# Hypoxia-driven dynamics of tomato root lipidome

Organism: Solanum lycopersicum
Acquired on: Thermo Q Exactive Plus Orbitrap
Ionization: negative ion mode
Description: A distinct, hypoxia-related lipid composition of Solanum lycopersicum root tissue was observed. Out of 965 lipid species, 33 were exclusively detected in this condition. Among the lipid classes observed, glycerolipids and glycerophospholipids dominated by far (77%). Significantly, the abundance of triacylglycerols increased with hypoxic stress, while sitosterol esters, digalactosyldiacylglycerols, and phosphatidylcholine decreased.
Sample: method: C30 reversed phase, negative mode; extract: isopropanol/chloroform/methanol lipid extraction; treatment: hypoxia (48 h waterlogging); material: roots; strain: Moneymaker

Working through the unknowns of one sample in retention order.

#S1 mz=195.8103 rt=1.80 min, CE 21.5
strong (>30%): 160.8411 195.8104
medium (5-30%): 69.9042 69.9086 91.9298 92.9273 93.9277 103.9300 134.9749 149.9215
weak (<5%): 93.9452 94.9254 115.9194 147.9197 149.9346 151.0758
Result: Reads as inorganic or metal-containing ion. Confidence 0.80.

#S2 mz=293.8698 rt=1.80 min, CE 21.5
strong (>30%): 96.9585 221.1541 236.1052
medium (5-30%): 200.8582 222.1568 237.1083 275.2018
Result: Reads as inorganic or metal-containing ion. This scan alone may not settle the call. Confidence 0.78. The spectrum may be mixed.

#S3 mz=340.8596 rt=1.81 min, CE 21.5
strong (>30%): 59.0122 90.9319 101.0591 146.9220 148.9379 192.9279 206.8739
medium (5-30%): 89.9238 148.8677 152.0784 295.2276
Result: Reads as inorganic or metal-containing ion. Confidence 0.80.

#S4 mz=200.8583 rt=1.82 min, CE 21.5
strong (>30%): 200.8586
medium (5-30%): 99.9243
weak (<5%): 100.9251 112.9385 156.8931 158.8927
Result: Reads as inorganic or metal-containing ion. Confidence 0.80.

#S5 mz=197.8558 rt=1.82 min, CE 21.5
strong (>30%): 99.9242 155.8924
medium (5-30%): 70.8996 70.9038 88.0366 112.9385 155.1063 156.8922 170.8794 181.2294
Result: Reads as inorganic or metal-containing ion. Confidence 0.65.

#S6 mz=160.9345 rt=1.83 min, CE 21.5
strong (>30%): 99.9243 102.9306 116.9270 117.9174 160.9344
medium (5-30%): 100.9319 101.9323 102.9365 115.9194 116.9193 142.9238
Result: Reads as inorganic or metal-containing ion. Confidence 0.80. The spectrum may be mixed.

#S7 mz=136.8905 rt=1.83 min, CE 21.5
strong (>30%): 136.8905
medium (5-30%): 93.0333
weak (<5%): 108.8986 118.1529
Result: Reads as inorganic or metal-containing ion. This scan alone may not settle the call. Confidence 0.78.

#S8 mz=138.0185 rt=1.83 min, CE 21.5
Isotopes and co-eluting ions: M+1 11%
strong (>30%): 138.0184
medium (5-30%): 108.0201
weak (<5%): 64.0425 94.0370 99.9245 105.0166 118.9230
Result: Reads as inorganic or metal-containing ion. This scan alone may not settle the call. Confidence 0.78.

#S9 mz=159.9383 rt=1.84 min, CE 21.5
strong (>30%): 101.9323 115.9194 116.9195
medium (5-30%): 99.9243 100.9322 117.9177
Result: Reads as inorganic or metal-containing ion. Confidence 0.80. The spectrum may be mixed.

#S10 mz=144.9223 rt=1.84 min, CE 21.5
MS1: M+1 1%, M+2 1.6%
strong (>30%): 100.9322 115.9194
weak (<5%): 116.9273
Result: Reads as inorganic or metal-containing ion. Confidence 0.80.

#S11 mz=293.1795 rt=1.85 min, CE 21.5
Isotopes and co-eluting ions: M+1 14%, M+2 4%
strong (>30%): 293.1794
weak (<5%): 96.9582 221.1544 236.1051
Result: Likely Myristyl sulfate, CCCCCCCCCCCCCCOS(=O)(=O)O or a close isomer (C14H30O4S, [M-H]-).

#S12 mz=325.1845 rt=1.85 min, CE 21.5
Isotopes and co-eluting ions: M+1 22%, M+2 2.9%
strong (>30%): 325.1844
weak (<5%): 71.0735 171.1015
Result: The ion is C18H29O3S-. This scan alone may not settle the call.

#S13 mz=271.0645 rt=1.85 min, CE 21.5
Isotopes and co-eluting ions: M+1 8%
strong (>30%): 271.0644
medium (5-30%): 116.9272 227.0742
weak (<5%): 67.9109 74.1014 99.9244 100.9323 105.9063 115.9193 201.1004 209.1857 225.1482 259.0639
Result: Reads as inorganic or metal-containing ion. Confidence 0.80.

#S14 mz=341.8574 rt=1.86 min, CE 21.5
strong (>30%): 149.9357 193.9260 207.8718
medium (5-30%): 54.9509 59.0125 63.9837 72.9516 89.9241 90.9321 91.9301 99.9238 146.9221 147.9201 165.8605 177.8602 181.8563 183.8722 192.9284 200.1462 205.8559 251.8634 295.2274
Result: Reads as inorganic or metal-containing ion. Confidence 0.80.

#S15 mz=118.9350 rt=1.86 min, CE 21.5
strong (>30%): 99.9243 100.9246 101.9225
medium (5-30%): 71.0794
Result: Reads as inorganic or metal-containing ion. This scan alone may not settle the call. Confidence 0.78. The spectrum may be mixed.
